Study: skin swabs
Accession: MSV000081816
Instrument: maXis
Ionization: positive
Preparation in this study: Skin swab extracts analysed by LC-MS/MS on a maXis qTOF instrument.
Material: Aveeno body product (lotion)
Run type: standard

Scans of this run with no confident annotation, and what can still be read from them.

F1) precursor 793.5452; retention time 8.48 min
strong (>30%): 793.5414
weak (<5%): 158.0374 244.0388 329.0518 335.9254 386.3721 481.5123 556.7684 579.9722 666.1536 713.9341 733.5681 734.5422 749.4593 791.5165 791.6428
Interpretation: Best ion formula, uncertain: C40H82KO12+. Another ion of the same compound would help confirm this.

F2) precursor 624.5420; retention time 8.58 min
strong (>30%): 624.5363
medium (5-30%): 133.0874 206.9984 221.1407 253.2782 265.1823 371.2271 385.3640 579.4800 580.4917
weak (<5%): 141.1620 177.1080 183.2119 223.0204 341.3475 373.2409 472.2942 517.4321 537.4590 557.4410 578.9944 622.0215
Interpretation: Losses from the precursor: C2H7N to 579.4800. Small ions: 141.1620 C10H21+.

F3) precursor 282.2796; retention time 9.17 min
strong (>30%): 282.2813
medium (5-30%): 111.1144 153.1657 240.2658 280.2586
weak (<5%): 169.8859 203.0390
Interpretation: Best ion formula, uncertain: C18H36NO+.

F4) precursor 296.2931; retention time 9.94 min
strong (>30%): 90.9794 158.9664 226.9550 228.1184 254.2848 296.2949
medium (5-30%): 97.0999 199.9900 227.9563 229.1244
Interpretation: Losses from the precursor: C2H2O to 254.2848. Small ions: 97.0999 C7H13+.
